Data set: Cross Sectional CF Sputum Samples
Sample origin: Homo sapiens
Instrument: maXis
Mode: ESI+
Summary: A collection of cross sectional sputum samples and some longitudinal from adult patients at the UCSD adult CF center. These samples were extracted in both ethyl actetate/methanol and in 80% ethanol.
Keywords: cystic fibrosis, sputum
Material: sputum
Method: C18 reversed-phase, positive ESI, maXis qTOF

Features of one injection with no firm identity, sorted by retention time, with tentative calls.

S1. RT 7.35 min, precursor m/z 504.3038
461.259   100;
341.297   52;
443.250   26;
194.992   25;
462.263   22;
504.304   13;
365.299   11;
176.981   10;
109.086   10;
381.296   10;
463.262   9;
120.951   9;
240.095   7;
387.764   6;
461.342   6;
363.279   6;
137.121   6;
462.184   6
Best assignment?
The ion is C23H48NNaO7P+. This scan alone may not settle the call.

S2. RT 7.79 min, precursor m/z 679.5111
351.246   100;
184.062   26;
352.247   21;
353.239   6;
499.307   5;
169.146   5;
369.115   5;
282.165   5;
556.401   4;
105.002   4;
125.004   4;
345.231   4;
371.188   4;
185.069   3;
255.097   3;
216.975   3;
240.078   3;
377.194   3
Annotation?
Tentative composition C36H73NO8P+. What was isolated is the M+1 isotope of that ion. Confidence 0.64.

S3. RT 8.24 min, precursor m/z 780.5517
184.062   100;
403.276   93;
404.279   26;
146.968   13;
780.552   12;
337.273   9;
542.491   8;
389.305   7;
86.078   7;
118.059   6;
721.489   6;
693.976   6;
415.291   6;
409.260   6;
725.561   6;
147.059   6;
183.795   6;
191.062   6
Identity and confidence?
Tentative composition C44H79NO8P+.

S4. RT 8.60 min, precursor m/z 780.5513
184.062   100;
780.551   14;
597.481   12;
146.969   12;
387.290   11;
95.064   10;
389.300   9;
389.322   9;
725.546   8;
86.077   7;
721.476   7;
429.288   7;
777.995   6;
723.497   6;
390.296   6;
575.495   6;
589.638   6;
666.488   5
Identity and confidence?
Likely formula C42H80NO8P ([M+Na]+, ion C42H80NNaO8P+). Confidence 0.71.
Peaks: m/z 780.551 C42H80NNaO8P+ precursor | m/z 721.476 C39H71NaO8P+ (loss of C3H9N) | m/z 390.296 C22H41NNaO3+ | m/z 389.322 C29H41+ | m/z 389.300 C23H42NaO3+ | m/z 387.290 C25H39O3+

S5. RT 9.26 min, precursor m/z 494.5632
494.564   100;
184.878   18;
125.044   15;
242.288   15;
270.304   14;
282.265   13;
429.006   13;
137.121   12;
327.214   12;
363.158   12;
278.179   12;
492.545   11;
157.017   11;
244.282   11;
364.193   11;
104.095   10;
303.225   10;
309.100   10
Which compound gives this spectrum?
Tentative composition C34H72N+. This scan alone may not settle the call. Much of the strong signal is not assigned to this ion.

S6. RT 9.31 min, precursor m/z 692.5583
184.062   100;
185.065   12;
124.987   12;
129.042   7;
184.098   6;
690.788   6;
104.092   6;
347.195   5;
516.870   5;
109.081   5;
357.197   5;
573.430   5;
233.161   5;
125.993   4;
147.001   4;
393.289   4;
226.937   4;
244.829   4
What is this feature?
Likely formula C38H78NO7P ([M+H]+, ion C38H79NO7P+). This scan alone may not settle the call. Confidence 0.72.

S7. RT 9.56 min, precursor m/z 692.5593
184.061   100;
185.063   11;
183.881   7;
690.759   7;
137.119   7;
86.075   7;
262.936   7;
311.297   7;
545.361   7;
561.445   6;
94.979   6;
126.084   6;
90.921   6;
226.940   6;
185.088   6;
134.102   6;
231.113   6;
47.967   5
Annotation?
Tentatively the lipid PC O-30:0 (C38H78NO7P, [M+H]+). This scan alone may not settle the call. Confidence 0.69.
Peaks: m/z 561.445 C35H62O3P+ (loss of C3H17NO4) | m/z 231.113 C11H20O3P+

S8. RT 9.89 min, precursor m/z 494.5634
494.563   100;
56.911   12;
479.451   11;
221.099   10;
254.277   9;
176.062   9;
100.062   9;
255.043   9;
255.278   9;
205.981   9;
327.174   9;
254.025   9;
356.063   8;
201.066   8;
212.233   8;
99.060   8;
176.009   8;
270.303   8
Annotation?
Tentative composition C34H72N+. This scan alone may not settle the call.

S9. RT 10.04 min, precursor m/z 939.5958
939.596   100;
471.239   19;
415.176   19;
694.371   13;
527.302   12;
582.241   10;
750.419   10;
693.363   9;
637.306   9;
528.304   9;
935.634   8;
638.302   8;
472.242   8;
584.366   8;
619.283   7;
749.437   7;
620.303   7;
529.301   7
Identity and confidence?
Tentative composition C56H84NaO10+. This spectrum alone may not be enough to confirm it. Confidence 0.59.
Peaks: m/z 939.596 C56H84NaO10+ precursor | m/z 749.437 C46H62NaO7+ (loss of C10H22O3) | m/z 638.302 C34H47NaO10+• | m/z 619.283 C34H44NaO9+ | m/z 582.241 C30H39NaO10+• | m/z 528.304 C29H45NaO7+• | m/z 527.302 C31H43O7+ | m/z 471.239 C27H35O7+ | m/z 415.176 C23H27O7+
Candidates for C56H84O10 [M+Na]+, with the chance of each: CC(C)(C)c1cc(CCC(=O)OCC(CO)(COC(=O)CCc2cc(C(C)(C)C)c(O)c(C(C)(C)C)c2)COC(=O)CCc2cc(C(C)(C)C)c(O)c(C(C)(C)C)c2)cc(C(C)(C)C)c1O (23%) | COCC(COC(=O)CCc1cc(C(C)C)c(O)c(C(C)(C)C)c1)(COC(=O)CCc1cc(C(C)(C)C)c(O)c(C(C)(C)C)c1)COC(=O)CCc1cc(C(C)(C)C)c(O)c(C(C)(C)C)c1 (4%) | none of these (73%)

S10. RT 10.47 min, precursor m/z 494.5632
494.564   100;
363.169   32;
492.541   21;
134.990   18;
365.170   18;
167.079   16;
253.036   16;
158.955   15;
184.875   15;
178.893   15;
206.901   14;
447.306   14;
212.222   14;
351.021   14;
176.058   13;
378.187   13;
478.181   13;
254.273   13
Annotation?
Tentative composition C34H72N+. This scan alone may not settle the call. Much of the strong signal is not assigned to this ion.

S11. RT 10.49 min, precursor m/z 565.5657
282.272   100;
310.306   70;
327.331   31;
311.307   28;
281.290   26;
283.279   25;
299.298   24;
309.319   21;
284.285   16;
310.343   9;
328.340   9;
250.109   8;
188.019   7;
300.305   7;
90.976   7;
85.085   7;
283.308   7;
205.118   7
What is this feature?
Tentative composition C36H73N2O2+. Much of the strong signal is not assigned to this ion.

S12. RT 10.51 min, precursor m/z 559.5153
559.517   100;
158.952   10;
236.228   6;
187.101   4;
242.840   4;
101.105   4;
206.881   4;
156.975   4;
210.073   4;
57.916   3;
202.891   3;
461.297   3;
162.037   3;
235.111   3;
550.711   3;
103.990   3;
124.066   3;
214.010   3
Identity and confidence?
Tentative composition C34H68N2NaO2+. This ion alone may not settle the call.

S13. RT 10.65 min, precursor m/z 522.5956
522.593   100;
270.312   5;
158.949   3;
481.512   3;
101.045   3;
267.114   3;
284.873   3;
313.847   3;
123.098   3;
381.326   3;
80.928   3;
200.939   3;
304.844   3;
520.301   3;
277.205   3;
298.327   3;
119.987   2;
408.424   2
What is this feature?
Tentative composition C36H76N+.

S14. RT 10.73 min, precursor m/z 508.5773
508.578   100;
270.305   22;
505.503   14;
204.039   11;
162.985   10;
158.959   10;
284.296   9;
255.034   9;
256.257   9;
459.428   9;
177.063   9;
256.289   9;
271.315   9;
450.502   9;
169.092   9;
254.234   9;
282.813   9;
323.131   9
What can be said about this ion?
Tentative composition C35H74N+. This scan alone may not settle the call.

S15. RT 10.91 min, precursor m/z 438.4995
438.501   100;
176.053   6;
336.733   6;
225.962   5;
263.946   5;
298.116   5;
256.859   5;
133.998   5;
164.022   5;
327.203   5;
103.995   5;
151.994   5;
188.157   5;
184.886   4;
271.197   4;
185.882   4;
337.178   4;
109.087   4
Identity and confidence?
Tentative composition C30H64N+. This scan alone may not settle the call.
